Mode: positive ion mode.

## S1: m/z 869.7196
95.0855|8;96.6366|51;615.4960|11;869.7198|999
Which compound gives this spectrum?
Ion formula C53H98NaO7+; adduct and structure open. This ion alone may not settle the call.

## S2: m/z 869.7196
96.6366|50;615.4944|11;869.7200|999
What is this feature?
Ion formula C53H98NaO7+; adduct and structure open. This ion alone may not settle the call.

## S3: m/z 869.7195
93.0697|11 <C7H9+>;95.0854|17 <C7H11+>;97.1014|8 <C7H13+>;107.0853|8 <C8H11+>;109.1009|8 <C8H13+>;121.1011|9 <C9H13+>;135.1171|7 <C10H15+>;587.4666|8 <C37H63O5+>;597.4834|6;615.4933|14;869.7195|999 <precursor>
Which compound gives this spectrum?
Tentative composition C53H98NaO7+.

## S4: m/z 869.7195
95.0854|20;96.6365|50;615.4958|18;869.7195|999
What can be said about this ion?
Ion formula C53H98NaO7+; adduct and structure open. This ion alone may not settle the call.

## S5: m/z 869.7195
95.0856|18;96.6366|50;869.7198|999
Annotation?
Ion formula C53H98NaO7+; adduct and structure open. This ion alone may not settle the call.

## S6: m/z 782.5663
81.0447|261;144.9822|442;146.9803|197;202.0777|999;203.0810|152;377.3202|275 <C28H41+>;379.3361|194 <C28H43+>;395.3307|202 <C28H43O+>;481.2923|544 <C23H46O8P+>;482.2956|163;732.5533|671;733.5565|300;754.5351|300 <C40H78NNaO8P+ (loss of C2H4)>;760.5844|390;761.5875|171;771.6469|710;772.6501|394;782.5663|147 <precursor>
Annotation?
Probably PC 34:1, C42H82NO8P, as [M+Na]+. A better scan would help confirm this. Confidence 0.74.

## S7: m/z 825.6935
95.0854|22 <C7H11+>;569.4536|20 <C35H62NaO4+>;571.4695|28 <C35H64NaO4+>;825.6934|999 <precursor>
What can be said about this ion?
Tentative composition C51H94NaO6+.

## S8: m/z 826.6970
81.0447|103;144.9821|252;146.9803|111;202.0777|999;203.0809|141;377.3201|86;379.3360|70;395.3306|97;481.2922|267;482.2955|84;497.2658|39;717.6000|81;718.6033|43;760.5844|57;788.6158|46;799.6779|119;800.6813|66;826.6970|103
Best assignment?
Tentative composition C51H94NaO6+. The selected precursor is its M+1 isotope peak.

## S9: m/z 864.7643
547.4718|290 <C35H63O4+>;575.5032|999 <C37H67O4+>;829.7275|161 <C53H97O6+ (loss of H2O + NH3)>
What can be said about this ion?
Likely formula C53H98O7 ([M+NH4]+, ion C53H102NO7+). Class: Glycerolipids. Confidence 1.00.

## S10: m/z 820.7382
547.4719|525 <C35H63O4+>;549.4877|999 <C35H65O4+>
What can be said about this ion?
Likely formula C51H94O6 ([M+NH4]+, ion C51H98NO6+). Confidence 1.00.

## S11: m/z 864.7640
547.4724|378 <C35H63O4+>;575.5032|999 <C37H67O4+>
What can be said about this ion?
Likely formula C53H98O7 ([M+NH4]+, ion C53H102NO7+). Class: Glycerolipids. Confidence 1.00.

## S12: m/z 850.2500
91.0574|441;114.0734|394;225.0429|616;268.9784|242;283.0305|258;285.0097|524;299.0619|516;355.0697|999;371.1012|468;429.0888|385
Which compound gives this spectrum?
Likely siloxane background ion. Confidence 0.95.

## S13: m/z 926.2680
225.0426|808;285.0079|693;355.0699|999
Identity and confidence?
Likely siloxane background ion. Confidence 0.95.

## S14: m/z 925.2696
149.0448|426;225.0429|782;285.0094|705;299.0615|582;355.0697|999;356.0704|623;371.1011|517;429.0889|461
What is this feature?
Likely siloxane background ion. Confidence 0.95.

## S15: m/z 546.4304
132.0445|266 <C8H6NO+>;150.0551|999 <C8H8NO2+>
Annotation?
Tentative composition C37H56NO2+. Confidence 0.83.
Chance of each structure for C37H55NO2 [M+H]+: CC(C)=CCCC(C)=CCCC(C)=CCCC(C)=CCCC(C)=CCCC(C)=CCc1cc(C(=O)O)ccc1N: 14% | CC(C)=CCCC(C)=CCCC(C)=CCN(CC=C(C)CCC=C(C)CCC=C(C)C)c1cccc(C(=O)O)c1: 4% | CCC(CCC(C)C1CCC2C3CC=C4CC(OC(=O)C=Cc5cccnc5)CCC4(C)C3CCC12C)C(C)C (in silico): 3% | something else: 79%

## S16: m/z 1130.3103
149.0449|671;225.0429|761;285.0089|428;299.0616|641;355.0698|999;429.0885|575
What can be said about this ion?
Likely siloxane background ion. Confidence 0.95.

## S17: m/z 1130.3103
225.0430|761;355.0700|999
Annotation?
Likely siloxane background ion. A better scan would help confirm this. Confidence 0.93.

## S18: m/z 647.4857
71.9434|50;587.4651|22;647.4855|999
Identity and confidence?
Likely formula C37H68O7 ([M+Na]+, ion C37H68NaO7+).

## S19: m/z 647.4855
71.9434|49;587.4646|51 <C35H64NaO5+ (loss of C2H4O2)>;647.4854|999 <precursor>
Which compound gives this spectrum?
Likely formula C37H68O7 ([M+Na]+, ion C37H68NaO7+). Confidence 0.96.

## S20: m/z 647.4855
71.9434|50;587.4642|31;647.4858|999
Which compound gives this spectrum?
Likely formula C37H68O7 ([M+Na]+, ion C37H68NaO7+).

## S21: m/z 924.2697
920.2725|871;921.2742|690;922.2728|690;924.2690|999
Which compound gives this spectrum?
Likely siloxane background ion. A better scan would help confirm this. Confidence 0.93.

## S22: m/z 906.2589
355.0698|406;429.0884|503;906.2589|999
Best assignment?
Likely siloxane background ion. A better scan would help confirm this. Confidence 0.93.

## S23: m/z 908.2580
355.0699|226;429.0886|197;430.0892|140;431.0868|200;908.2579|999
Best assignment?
Likely siloxane background ion. Confidence 0.95.

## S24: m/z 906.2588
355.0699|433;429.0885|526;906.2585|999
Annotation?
Likely siloxane background ion. A better scan would help confirm this. Confidence 0.93.

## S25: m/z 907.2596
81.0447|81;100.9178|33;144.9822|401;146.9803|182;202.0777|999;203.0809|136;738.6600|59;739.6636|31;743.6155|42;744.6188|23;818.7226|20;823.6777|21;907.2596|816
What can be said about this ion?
Likely siloxane background ion. A better scan would help confirm this. Confidence 0.93.
